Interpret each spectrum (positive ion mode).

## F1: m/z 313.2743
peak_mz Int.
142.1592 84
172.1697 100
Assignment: Tentative composition C19H37O3+. This scan alone may not settle the call. tR 9.1 min.

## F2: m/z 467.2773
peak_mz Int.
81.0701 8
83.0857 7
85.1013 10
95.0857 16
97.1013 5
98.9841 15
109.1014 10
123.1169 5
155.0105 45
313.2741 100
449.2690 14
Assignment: Tentative composition C22H44O8P+. Likely class: Glycerophospholipids. (p = 0.81). tR 9.3 min.
Annotated peaks: 81.0701 C6H9+ | 83.0857 C6H11+ | 85.1013 C6H13+ | 95.0857 C7H11+ | 97.1013 C7H13+ | 98.9841 H4O4P+ | 109.1014 C8H13+ | 123.1169 C9H15+ | 155.0105 C3H8O5P+ | 313.2741 C19H37O3+

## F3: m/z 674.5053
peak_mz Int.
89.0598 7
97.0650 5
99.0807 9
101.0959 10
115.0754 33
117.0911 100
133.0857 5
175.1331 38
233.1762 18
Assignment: Likely PPG (11), CC(O)COC(C)COC(C)COC(C)COC(C)COC(C)COC(C)COC(C)COC(C)COC(C)COC(C)CO (C33H68O12, [M+NH4]+). Likely class: Organooxygen compounds. (p = 0.70). tR 9.5 min.
Structure candidates for C33H68O12 [M+NH4]+, most likely first: PPG (11), CC(O)COC(C)COC(C)COC(C)COC(C)COC(C)COC(C)COC(C)COC(C)COC(C)COC(C)CO (0.70) | other (0.30)
Annotated peaks: 89.0598 C4H9O2+ from *COC(C)CO | 97.0650 C6H9O+ | 99.0807 C6H11O+ | 101.0959 C6H13O+ | 115.0754 C6H11O2+ | 117.0911 C6H13O2+ | 133.0857 C6H13O3+ | 175.1331 C9H19O3+

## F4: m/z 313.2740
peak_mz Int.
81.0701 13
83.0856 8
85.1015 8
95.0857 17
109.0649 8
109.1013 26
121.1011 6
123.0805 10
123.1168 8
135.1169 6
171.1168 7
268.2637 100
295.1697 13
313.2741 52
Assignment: Tentative composition C19H37O3+. tR 9.5 min.

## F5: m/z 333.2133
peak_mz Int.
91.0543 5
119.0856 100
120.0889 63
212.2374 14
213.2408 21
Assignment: Low-mass fragments fit 119.0856 C9H11+, 91.0543 C7H7+. tR 9.9 min.

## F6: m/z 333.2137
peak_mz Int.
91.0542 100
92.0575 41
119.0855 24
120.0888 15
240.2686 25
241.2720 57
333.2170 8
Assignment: Low-mass fragments fit 119.0855 C9H11+, 91.0542 C7H7+. tR 10.0 min.

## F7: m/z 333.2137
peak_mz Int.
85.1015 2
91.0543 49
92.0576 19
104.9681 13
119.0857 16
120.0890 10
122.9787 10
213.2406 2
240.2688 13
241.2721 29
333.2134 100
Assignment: Low-mass fragments fit 119.0857 C9H11+, 91.0543 C7H7+. tR 10.2 min.

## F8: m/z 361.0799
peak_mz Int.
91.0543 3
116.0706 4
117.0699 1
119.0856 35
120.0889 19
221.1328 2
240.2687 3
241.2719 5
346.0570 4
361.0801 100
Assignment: Low-mass fragments fit 119.0856 C9H11+, 116.0706 C5H10NO2+, 91.0543 C7H7+. tR 10.2 min.

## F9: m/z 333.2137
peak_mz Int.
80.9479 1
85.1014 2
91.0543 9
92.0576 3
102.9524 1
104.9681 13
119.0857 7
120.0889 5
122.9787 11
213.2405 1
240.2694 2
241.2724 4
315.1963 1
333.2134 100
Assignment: Low-mass fragments fit 119.0857 C9H11+, 91.0543 C7H7+, 85.1014 C6H13+. tR 10.3 min.

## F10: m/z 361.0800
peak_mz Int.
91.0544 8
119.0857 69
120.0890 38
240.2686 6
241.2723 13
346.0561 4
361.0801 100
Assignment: Low-mass fragments fit 119.0857 C9H11+, 91.0544 C7H7+. Formula candidates: C13H18N2O8P+, score 0.14; C14H18ClN2O7+, score 0.09. tR 10.3 min.

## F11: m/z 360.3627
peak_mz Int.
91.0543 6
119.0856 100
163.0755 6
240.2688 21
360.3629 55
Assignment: Tentatively (4-ethylphenyl)methyl-dimethyl-tetradecylazanium, CCCCCCCCCCCCCC[N+](C)(C)Cc1ccc(CC)cc1 or a related isomer (C25H46N, [M]+). Likely class: Benzene and substituted derivatives. (p = 0.62). tR 10.3 min.
Structure candidates for C25H46N [M]+, most likely first: (4-ethylphenyl)methyl-dimethyl-tetradecylazanium, CCCCCCCCCCCCCC[N+](C)(C)Cc1ccc(CC)cc1 (0.62) | other (0.38)
Annotated peaks: 91.0543 C7H7+ | 119.0856 C9H11+ | 240.2688 C16H34N+ | 360.3629 precursor

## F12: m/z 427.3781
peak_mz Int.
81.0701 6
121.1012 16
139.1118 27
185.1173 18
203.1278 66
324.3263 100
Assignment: Tentative composition C26H51O4+. Likely class: Fatty Acyls. (p = 0.61). tR 10.4 min.
Annotated peaks: 81.0701 C6H9+ | 121.1012 C9H13+ | 139.1118 C9H15O+ | 185.1173 C10H17O3+ | 203.1278 C10H19O4+

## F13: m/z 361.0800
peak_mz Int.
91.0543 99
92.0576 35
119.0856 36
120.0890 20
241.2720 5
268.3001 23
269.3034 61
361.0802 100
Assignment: Low-mass fragments fit 119.0856 C9H11+, 91.0543 C7H7+. tR 10.5 min.

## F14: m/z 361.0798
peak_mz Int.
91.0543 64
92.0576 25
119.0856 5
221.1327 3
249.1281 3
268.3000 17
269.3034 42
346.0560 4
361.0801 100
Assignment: Low-mass fragments fit 119.0856 C9H11+, 91.0543 C7H7+. tR 10.6 min.

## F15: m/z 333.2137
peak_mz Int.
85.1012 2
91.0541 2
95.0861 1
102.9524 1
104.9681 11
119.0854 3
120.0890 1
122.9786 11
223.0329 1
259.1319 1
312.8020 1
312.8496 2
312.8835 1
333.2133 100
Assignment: Low-mass fragments fit 119.0854 C9H11+, 95.0861 C7H11+, 91.0541 C7H7+, 85.1012 C6H13+. tR 10.7 min.

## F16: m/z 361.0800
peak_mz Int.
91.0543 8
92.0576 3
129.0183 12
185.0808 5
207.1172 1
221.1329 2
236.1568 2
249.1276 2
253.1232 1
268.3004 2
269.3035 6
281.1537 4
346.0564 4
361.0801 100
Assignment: Low-mass fragments fit 129.0183 C5H5O4+, 91.0543 C7H7+. tR 10.7 min.

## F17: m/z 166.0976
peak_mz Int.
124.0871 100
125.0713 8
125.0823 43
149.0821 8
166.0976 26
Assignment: Likely formula C8H11N3O ([M+H]+, ion C8H12N3O+). (p = 0.88). tR 12.0 min.
Structure candidates for C8H11N3O [M+H]+, most likely first: N-(2,5-dimethylpyrimidin-4-yl)acetamide, CC(=O)Nc1nc(C)ncc1C (in silico) (0.09) | CC(=O)Nc1cnc(C)nc1C (in silico) (0.04) | CC(=O)Nc1nc(C)cnc1C (in silico) (0.04) | other (0.83)
Annotated peaks: 124.0871 C6H10N3+ | 125.0713 C6H9N2O+ | 166.0976 precursor

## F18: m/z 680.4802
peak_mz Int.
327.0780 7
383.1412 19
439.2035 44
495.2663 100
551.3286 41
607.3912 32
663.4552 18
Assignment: Likely Tris(2,4-di-tert-butylphenyl)phosphate, CC(C)(C)c1ccc(OP(=O)(Oc2ccc(C(C)(C)C)cc2C(C)(C)C)Oc2ccc(C(C)(C)C)cc2C(C)(C)C)c(C(C)(C)C)c1 (C42H63O4P, [M+NH4]+). Likely class: Organic phosphoric acids and derivatives. (p = 0.84). tR 12.9 min.
Structure candidates for C42H63O4P [M+NH4]+, most likely first: Tris(2,4-di-tert-butylphenyl)phosphate, CC(C)(C)c1ccc(OP(=O)(Oc2ccc(C(C)(C)C)cc2C(C)(C)C)Oc2ccc(C(C)(C)C)cc2C(C)(C)C)c(C(C)(C)C)c1 (0.84) | other (0.16)
Annotated peaks: 327.0780 C18H16O4P+ | 383.1412 C22H24O4P+ | 439.2035 C26H32O4P+ | 495.2663 C30H40O4P+ | 551.3286 C34H48O4P+ | 607.3912 C38H56O4P+ | 663.4552 C42H64O4P+

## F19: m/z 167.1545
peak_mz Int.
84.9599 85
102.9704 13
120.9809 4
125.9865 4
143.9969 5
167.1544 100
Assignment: Tentative composition C10H19N2+. The call may need more than this one scan. tR 13.2 min.

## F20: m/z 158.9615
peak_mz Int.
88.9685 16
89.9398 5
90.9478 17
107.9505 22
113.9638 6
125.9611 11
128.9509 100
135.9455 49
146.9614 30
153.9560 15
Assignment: Reads as inorganic or metal-containing ion. (p = 0.80). tR 13.3 min.

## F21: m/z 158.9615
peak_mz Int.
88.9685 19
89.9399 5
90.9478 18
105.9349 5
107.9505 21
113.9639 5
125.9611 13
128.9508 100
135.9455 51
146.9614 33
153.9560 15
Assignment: Reads as inorganic or metal-containing ion. (p = 0.80). tR 13.4 min.

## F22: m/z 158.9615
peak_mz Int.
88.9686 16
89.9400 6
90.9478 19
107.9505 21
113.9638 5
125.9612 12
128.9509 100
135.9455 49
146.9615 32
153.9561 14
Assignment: Reads as inorganic or metal-containing ion. (p = 0.80). tR 13.5 min.

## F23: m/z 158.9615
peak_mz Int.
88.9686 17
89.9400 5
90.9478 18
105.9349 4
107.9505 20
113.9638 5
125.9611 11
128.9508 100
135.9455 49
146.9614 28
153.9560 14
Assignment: Reads as inorganic or metal-containing ion. (p = 0.80). tR 13.5 min.

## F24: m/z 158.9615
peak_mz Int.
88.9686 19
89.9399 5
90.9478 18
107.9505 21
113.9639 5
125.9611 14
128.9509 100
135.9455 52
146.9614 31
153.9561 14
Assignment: Reads as inorganic or metal-containing ion. (p = 0.80). tR 13.6 min.

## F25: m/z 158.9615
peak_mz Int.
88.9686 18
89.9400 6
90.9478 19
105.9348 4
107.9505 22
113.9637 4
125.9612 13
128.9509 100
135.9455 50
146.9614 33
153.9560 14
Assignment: Reads as inorganic or metal-containing ion. (p = 0.80). tR 13.7 min.

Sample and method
Source given for the study: Ocean Environmental Samples
MS platform: Q Exactive
Method: Q Exactive
Title: 220420 EcoHABMBARI0421 EnvMetabOrbi
Accession: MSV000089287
